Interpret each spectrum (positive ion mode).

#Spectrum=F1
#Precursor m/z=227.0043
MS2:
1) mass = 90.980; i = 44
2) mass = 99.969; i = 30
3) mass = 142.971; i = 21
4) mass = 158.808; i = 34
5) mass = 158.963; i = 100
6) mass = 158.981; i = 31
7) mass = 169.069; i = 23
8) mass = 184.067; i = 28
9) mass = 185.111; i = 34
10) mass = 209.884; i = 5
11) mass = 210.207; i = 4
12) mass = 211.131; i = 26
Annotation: Reads as inorganic or metal-containing ion. Estimated probability 0.65. Observed at 606 s.

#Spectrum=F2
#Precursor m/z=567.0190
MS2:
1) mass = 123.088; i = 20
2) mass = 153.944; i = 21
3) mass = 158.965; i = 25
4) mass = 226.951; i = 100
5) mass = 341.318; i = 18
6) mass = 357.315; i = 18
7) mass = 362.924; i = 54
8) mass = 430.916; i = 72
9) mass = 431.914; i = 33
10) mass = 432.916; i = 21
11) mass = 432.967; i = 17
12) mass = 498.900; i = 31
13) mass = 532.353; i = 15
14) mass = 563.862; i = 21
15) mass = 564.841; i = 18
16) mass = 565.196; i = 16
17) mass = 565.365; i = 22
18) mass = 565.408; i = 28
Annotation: Reads as inorganic or metal-containing ion. Estimated probability 0.65. Observed at 555 s.

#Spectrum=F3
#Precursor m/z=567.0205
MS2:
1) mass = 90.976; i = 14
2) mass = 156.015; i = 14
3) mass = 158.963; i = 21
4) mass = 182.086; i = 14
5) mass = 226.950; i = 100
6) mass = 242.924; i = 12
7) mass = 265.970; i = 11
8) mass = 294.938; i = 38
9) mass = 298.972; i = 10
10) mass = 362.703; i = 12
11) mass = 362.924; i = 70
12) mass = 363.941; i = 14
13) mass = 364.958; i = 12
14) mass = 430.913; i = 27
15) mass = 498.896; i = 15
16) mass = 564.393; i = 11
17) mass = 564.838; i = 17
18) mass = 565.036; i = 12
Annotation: Reads as inorganic or metal-containing ion. Estimated probability 0.65. Observed at 606 s.

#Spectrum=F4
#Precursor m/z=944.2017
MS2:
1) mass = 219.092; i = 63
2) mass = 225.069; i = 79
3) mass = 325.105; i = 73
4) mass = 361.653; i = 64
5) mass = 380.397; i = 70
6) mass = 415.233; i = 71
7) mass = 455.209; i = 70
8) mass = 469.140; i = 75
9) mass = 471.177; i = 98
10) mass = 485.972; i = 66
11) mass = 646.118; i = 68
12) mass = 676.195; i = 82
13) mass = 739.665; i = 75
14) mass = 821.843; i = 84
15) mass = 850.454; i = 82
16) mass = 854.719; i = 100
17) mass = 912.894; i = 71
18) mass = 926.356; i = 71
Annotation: Tentative composition C30H50N7NaO18P3S+. Estimated probability 0.58. Observed at 264 s.

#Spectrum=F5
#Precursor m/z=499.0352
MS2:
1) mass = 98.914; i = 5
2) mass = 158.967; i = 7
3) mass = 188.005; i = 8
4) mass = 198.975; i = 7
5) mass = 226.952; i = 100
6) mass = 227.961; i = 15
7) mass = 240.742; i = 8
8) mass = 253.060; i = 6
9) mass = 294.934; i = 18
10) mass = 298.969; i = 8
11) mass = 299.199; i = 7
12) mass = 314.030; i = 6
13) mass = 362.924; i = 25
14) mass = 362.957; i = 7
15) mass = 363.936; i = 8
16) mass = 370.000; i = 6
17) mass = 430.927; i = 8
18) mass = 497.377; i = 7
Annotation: Reads as inorganic or metal-containing ion. Estimated probability 0.65. Observed at 594 s.

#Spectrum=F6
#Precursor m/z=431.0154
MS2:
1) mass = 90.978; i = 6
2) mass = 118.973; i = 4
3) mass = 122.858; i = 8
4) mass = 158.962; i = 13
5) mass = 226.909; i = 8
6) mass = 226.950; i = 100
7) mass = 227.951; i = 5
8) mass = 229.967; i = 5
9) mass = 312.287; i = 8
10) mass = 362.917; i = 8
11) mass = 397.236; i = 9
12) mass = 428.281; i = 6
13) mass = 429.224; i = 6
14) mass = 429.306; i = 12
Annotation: Reads as inorganic or metal-containing ion. Estimated probability 0.80. Observed at 607 s.

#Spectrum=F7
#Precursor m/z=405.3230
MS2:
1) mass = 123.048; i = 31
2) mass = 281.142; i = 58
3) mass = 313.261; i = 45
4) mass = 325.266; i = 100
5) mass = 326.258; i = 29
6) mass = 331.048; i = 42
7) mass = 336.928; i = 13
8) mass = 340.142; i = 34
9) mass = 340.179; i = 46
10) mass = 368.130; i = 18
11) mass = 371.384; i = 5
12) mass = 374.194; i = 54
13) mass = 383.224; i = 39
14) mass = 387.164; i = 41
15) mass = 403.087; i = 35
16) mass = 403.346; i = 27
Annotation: Tentative composition C22H45O6+. A better scan would help confirm this. Some main peaks are unassigned, so the spectrum may be mixed. Observed at 426 s.

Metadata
Study organism: Homo sapiens
Acquired on: maXis
Study: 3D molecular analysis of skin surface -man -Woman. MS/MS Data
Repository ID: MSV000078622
